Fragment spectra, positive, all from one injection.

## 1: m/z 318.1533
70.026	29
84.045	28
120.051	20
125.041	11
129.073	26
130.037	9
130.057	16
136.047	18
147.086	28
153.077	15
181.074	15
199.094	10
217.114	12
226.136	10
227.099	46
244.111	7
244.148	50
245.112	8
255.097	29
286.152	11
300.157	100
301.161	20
Small ions: 153.077 C6H9N4O+, 84.045 C4H6NO+. Possible markers: 84.045 (glutamate or glutamine fragment). It comes off at 2.3 min.

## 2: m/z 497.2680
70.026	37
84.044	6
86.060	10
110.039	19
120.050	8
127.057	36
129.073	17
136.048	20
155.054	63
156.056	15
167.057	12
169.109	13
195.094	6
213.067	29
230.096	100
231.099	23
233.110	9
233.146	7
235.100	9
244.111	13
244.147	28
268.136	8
Small ions: 86.060 C4H8NO+, 84.044 C4H6NO+. It comes off at 2.4 min.

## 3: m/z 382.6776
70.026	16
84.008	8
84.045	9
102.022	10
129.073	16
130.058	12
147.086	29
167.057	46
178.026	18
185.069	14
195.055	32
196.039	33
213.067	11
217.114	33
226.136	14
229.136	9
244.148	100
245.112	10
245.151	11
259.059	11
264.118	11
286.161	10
Small ions: 84.045 C4H6NO+, 84.008 C3H2NO2+. It comes off at 2.4 min.

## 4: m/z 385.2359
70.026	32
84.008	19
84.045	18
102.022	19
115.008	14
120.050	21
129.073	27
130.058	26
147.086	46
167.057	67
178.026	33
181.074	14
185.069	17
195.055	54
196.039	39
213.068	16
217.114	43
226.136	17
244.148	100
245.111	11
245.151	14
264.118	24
Small ions: 84.045 C4H6NO+, 84.008 C3H2NO2+. Possible markers: 84.045 (glutamate or glutamine fragment). It comes off at 2.4 min.

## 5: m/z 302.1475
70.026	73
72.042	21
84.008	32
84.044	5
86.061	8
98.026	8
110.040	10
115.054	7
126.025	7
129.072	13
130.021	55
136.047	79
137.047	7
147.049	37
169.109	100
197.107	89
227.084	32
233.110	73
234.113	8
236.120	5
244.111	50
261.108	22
Small ions: 115.054 C9H7+, 84.044 C4H6NO+, 84.008 C3H2NO2+. It comes off at 2.4 min.

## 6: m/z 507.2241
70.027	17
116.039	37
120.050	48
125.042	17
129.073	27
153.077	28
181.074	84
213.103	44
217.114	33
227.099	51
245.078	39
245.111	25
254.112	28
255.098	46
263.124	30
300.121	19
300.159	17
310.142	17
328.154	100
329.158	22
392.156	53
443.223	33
Small ions: 153.077 C6H9N4O+. It comes off at 2.7 min.

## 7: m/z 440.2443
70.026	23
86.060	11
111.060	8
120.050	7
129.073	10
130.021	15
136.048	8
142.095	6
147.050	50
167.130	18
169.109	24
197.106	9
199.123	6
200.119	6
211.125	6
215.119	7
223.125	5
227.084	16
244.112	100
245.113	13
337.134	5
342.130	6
Small ions: 169.109 C7H13N4O+, 86.060 C4H8NO+. It comes off at 2.8 min.

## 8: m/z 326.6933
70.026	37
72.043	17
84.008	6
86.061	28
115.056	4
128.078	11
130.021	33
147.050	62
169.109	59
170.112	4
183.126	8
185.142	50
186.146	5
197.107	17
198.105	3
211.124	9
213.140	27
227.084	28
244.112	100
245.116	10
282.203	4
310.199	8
Small ions: 86.061 C4H8NO+, 84.008 C3H2NO2+. It comes off at 2.8 min.

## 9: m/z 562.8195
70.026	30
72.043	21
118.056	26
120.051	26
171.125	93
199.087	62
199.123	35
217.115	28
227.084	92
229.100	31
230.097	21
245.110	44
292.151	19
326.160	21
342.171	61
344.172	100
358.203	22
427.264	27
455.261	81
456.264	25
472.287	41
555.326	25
No annotation. It comes off at 3.4 min.

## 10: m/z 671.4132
70.026	5
120.051	9
126.026	4
171.126	4
183.127	3
195.093	6
197.108	4
199.123	4	C13H15N2+
217.114	10
229.135	6
244.113	4
245.112	12	C8H15N5O4+•
263.125	10
279.156	10	C12H19N6O2+
342.172	6	C21H20N5+
360.182	19	C21H22N5O+
361.186	5
376.214	24	C22H26N5O+
377.217	6
473.271	100	C20H37N6O7+
474.275	33
475.275	6
Ion formula probably C35H55N6O7+. This spectrum alone may not be enough to confirm it. It comes off at 3.5 min.

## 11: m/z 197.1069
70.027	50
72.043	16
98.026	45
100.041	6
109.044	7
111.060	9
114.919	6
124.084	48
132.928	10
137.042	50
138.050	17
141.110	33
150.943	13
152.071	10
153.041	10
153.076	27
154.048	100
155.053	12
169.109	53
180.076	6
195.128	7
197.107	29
Not annotated. It comes off at 3.5 min.

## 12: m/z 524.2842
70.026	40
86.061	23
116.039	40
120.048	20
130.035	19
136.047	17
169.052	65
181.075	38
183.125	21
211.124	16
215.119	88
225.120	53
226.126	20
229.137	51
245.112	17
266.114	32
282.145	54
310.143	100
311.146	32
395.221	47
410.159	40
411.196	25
No annotation. It comes off at 3.5 min.

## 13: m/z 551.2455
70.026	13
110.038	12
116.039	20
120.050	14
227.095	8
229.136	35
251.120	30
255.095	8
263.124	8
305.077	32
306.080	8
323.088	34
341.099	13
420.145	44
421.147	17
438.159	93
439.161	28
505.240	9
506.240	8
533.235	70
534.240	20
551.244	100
Precursor loses H2O to 533.235, CH2O2 to 505.240. It comes off at 3.7 min.

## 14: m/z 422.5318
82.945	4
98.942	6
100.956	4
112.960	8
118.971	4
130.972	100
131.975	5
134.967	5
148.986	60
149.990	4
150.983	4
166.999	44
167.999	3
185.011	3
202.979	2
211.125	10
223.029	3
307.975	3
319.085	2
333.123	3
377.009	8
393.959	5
Likely inorganic or metal-containing ion. It comes off at 4.0 min.

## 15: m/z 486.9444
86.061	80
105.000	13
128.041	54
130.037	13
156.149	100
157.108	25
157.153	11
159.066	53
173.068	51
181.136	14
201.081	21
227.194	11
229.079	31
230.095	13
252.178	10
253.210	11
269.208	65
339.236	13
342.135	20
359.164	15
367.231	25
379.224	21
Small ions: 159.066 C8H7N4+, 157.108 C6H13N4O+, 156.149 C8H18N3+. It comes off at 4.3 min.

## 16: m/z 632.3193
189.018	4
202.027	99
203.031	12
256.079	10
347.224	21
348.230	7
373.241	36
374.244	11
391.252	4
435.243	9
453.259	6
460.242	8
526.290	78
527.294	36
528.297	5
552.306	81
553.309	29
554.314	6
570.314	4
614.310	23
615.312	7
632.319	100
Unknown. It comes off at 4.6 min.

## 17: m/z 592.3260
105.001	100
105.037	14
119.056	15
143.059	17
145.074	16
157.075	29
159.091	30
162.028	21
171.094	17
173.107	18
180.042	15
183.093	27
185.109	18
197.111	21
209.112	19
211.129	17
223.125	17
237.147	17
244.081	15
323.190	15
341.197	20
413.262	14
Small ions: 173.107 C11H13N2+. It comes off at 4.6 min.

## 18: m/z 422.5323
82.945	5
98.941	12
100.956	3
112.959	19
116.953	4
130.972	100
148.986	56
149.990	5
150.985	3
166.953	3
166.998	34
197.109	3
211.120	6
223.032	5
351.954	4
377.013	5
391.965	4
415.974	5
Likely inorganic or metal-containing ion. It comes off at 4.8 min.

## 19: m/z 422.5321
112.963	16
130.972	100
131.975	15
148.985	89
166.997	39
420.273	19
Likely inorganic or metal-containing ion. It comes off at 5.5 min.

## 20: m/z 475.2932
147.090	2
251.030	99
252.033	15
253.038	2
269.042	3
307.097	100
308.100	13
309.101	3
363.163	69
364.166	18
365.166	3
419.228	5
Ion formula probably C26H35N8O+. This ion alone may not settle the call. Some main peaks are unassigned, so the spectrum may be mixed. It comes off at 5.7 min.

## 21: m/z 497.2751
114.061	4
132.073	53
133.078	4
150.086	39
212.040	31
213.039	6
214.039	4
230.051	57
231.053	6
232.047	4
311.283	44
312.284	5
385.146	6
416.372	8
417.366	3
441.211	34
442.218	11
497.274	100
Ion formula probably C26H34N8NaO+. This scan alone may not settle the call. Some main peaks are unassigned, so the spectrum may be mixed. It comes off at 5.7 min.

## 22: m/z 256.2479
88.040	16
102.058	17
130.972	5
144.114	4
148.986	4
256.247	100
Unassigned. It comes off at 5.9 min.

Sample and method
Species named by the depositors: Skin microbe isolates
Acquired on: impact HD
Sample metadata: extract: SPE HLB, 100% MeOH elution; material: culture extract of skin isolate; medium: TSB; setting: human skin isolate
Study: Human Skin Microbiome Isolates
